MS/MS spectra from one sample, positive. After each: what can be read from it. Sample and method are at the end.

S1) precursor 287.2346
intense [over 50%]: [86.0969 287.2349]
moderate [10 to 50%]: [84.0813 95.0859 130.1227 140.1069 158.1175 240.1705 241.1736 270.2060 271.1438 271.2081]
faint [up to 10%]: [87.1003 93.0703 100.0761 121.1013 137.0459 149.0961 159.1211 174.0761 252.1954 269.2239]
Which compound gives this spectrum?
By mass alone: 95.0859 C7H11+, 86.0969 C5H12N+, 84.0813 C5H10N+. Often a marker: 86.0969 (leucine or isoleucine immonium), 84.0813 (lysine or pipecolate immonium); isomers are possible. Formula: undetermined. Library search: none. It comes off at 163 s.

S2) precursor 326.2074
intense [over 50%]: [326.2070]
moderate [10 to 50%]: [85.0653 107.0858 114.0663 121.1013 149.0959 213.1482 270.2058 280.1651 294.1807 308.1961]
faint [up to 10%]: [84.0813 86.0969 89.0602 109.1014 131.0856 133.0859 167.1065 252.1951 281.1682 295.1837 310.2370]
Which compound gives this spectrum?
Mass differences fit C2H6O to 280.1651. Ion formula probably C16H28N3O4+. The call may need more than this one scan. It comes off at 164 s.

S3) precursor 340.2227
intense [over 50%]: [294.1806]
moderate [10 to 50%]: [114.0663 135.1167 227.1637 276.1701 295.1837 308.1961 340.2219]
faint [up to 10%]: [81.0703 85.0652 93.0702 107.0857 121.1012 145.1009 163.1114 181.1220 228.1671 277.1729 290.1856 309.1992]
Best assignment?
Mass differences fit CH4O to 308.1961, C2H6O to 294.1806. Candidate ion formulas, none certain: C17H30N3O4+, score 0.62. The first would be C17H29N3O4 as [M+H]+. Under C17H30N3O4+: main product ions: 308.1961 C16H26N3O3+, 294.1806 C15H24N3O3+, 114.0663 C4H8N3O+. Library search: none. It comes off at 181 s.

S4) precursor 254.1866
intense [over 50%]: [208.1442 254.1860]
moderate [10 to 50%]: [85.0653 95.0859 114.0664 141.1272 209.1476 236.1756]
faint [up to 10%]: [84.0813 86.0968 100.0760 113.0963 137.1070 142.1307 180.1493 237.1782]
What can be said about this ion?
Mass differences fit H2O to 236.1756. Assigned ions: 236.1756 C13H22N3O+, 208.1442 C11H18N3O+, 141.1272 C9H17O+, 114.0664 C4H8N3O+. Ion C13H24N3O2+, likely [M+H]+ of C13H23N3O2; structure open. It comes off at 184 s.

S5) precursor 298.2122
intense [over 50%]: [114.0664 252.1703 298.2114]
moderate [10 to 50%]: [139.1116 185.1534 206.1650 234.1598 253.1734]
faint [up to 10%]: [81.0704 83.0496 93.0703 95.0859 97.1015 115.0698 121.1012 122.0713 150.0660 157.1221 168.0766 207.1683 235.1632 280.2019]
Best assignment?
Mass differences fit C2H6O to 252.1703. Candidate ion formulas, none certain: C15H28N3O3+, score 0.90. The first would be C15H27N3O3 as [M+H]+. Under C15H28N3O3+: fragment formulas: 252.1703 C13H22N3O2+, 114.0664 C4H8N3O+. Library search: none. It comes off at 191 s.

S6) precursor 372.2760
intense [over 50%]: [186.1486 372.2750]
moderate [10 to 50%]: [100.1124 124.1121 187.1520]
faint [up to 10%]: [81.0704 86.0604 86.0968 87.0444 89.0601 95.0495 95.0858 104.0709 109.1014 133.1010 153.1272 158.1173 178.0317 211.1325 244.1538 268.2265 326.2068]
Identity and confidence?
Main product ions: 244.1538 C12H22NO4+, 211.1325 C12H19O3+, 186.1486 C10H20NO2+, 124.1121 C8H14N+, 100.1124 C6H14N+, 86.0968 C5H12N+. Ion formula probably C20H38NO5+. It comes off at 192 s.

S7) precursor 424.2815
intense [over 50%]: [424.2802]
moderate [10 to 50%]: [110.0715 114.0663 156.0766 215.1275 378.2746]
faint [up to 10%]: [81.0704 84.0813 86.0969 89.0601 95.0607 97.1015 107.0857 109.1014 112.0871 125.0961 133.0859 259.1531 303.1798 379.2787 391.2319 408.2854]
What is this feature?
By mass alone: 156.0766 C6H10N3O2+, 97.1015 C7H13+, 89.0601 C4H9O2+. Often a marker: 89.0601 (polyethylene glycol unit); isomers are possible. Candidate ion formulas, none certain: C22H38N3O5+, score 0.66. The first would be C22H37N3O5 as [M+H]+. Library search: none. It comes off at 195 s.

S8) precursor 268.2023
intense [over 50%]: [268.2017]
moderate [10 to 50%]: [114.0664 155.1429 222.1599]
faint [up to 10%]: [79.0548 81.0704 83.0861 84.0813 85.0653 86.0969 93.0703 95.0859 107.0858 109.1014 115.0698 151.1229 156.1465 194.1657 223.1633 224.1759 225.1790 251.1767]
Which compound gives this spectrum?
Candidate ion formulas, none certain: C14H26N3O2+, score 0.76. The first would be C14H25N3O2 as [M+H]+. Under C14H26N3O2+: assigned ions: 224.1759 C12H22N3O+, 222.1599 C12H20N3O+, 155.1429 C10H19O+, 114.0664 C4H8N3O+. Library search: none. It comes off at 200 s.

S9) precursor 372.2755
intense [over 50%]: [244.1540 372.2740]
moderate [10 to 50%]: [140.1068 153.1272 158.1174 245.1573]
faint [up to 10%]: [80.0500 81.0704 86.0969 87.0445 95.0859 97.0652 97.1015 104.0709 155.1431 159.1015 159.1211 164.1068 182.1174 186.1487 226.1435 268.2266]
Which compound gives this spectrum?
Fragment formulas: 244.1540 C12H22NO4+, 182.1174 C10H16NO2+, 164.1068 C10H14NO+, 158.1174 C8H16NO2+, 153.1272 C10H17O+, 140.1068 C8H14NO+. Ion formula probably C20H38NO5+. It comes off at 201 s.

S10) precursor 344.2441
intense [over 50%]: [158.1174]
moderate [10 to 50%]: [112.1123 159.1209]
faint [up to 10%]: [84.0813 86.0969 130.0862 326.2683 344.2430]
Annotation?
Main product ions: 158.1174 C8H16NO2+, 112.1123 C7H14N+. Ion formula probably C18H34NO5+. It comes off at 201 s.

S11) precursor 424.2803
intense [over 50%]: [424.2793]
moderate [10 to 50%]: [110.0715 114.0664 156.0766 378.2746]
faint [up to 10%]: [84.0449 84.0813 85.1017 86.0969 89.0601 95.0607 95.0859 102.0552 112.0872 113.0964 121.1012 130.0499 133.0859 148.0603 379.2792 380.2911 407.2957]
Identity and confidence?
Mass differences fit CH2O2 to 378.2746. Ion formula probably C22H38N3O5+. This scan alone may not settle the call. It comes off at 202 s.

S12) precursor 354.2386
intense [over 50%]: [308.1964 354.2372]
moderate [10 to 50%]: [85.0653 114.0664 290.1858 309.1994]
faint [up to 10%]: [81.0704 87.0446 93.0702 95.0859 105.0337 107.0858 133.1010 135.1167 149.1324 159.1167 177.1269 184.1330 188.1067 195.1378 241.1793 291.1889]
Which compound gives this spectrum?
Mass differences fit C2H6O to 308.1964. Candidate ion formulas, none certain: C18H32N3O4+, score 0.55. The first would be C18H31N3O4 as [M+H]+. Under C18H32N3O4+: fragment formulas: 308.1964 C16H26N3O3+, 290.1858 C16H24N3O2+, 114.0664 C4H8N3O+, 85.0653 C5H9O+. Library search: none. It comes off at 203 s.

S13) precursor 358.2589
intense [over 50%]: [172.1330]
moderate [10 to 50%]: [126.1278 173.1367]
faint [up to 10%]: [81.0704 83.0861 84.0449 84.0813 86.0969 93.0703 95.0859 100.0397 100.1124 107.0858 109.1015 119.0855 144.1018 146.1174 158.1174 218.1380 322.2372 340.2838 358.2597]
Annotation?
Ion formula probably C19H36NO5+. This scan alone may not settle the call. It comes off at 203 s.

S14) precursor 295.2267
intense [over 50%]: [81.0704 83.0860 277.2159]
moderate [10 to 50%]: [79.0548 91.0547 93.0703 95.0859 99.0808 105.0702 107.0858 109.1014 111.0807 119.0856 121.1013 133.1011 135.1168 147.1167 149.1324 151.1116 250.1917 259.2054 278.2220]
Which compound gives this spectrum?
Mass differences fit H2O to 277.2159, 2 H2O to 259.2054. By mass alone: 95.0859 C7H11+, 83.0860 C6H11+, 81.0704 C6H9+. Formula: undetermined. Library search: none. It comes off at 204 s.

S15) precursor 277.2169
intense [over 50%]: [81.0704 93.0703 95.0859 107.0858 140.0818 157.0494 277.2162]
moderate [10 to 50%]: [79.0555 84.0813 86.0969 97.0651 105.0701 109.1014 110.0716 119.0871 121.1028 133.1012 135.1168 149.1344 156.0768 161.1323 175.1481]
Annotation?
By mass alone: 95.0859 C7H11+, 93.0703 C7H9+, 81.0704 C6H9+. Formula: undetermined. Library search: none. It comes off at 205 s.

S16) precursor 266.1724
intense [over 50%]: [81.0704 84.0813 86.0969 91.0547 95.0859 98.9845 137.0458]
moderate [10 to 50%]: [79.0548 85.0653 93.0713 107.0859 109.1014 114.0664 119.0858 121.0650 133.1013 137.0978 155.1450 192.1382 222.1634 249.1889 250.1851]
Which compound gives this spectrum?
By mass alone: 95.0859 C7H11+, 86.0969 C5H12N+, 84.0813 C5H10N+. Often a marker: 86.0969 (leucine or isoleucine immonium), 84.0813 (lysine or pipecolate immonium); isomers are possible. Formula: undetermined. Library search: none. It comes off at 205 s.

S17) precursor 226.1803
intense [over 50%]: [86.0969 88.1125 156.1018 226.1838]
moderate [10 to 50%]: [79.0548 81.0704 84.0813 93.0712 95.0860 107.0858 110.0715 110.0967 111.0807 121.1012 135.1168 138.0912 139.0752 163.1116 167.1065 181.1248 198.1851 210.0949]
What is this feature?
Mass differences fit CO to 198.1851, C3H9N to 167.1065, C3H9NO2 to 135.1168. Candidate ion formulas, none certain: C13H24NO2+, score 0.65. Under C13H24NO2+: main product ions: 156.1018 C8H14NO2+, 111.0807 C7H11O+, 88.1125 C5H14N+, 86.0969 C5H12N+. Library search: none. It comes off at 206 s.

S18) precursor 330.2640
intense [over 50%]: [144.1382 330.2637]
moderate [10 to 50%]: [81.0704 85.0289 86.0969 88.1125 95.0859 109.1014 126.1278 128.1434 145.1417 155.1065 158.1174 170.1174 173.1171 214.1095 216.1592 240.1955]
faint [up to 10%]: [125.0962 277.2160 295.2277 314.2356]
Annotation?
Composition C18H36NO4+; not identified further. This scan alone may not settle the call. It comes off at 207 s.

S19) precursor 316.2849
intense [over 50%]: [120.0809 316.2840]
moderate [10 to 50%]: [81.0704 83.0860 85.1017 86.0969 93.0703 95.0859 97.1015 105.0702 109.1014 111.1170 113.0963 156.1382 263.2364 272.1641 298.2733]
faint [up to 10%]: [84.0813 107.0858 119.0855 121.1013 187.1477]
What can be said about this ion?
Peaks explained: 298.2733 C18H36NO2+, 113.0963 C7H13O+, 97.1015 C7H13+, 95.0859 C7H11+, 85.1017 C6H13+, 83.0860 C6H11+. Ion formula probably C18H38NO3+. It comes off at 207 s.

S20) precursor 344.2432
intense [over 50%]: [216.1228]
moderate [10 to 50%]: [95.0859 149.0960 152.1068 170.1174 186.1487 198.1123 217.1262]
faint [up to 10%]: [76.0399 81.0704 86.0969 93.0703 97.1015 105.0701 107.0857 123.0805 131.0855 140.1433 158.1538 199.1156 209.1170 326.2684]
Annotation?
Assigned ions: 216.1228 C10H18NO4+, 198.1123 C10H16NO3+, 186.1487 C10H20NO2+, 170.1174 C9H16NO2+, 149.0960 C10H13O+, 95.0859 C7H11+. Ion C18H34NO5+, likely [M+H]+ of C18H33NO5; structure open. It comes off at 209 s.

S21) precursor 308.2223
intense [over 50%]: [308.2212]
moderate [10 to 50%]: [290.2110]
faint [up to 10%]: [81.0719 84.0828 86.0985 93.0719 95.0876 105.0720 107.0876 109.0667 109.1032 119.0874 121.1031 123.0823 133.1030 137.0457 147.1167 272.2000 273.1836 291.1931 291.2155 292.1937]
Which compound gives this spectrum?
Ion C18H30NO3+, likely [M+H]+ of C18H29NO3; structure open. This scan alone may not settle the call. It comes off at 211 s.
Ranked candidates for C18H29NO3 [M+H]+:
1-hydroxy-12-(5-hydroxy-6-methylpyridin-2-yl)dodecan-6-one, Cc1nc(CCCCCCC(=O)CCCCCO)ccc1O: 5%
12-(4-hydroxyanilino)dodecanoic acid, O=C(O)CCCCCCCCCCCNc1ccc(O)cc1: 3%
O=C(O)CC1(CN2CC3(CCCCC3)CC2=O)CCCCC1: 3%
none of these: 89%

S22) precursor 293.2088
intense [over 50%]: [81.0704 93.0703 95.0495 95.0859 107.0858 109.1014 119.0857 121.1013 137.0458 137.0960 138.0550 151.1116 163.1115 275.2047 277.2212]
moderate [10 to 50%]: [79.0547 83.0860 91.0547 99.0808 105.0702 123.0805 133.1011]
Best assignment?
By mass alone: 95.0859 C7H11+, 93.0703 C7H9+, 81.0704 C6H9+. Formula: undetermined. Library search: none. It comes off at 211 s.

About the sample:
Sample origin: Homo sapiens
Acquired on: Q Exactive
Preparation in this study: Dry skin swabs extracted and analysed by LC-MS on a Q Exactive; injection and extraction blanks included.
Clinical group: post rupture
Time: 16 days since placement
Material: skin swab, left hip (dry swab)
Title: Swabs from Forensics Body Decomposition Project
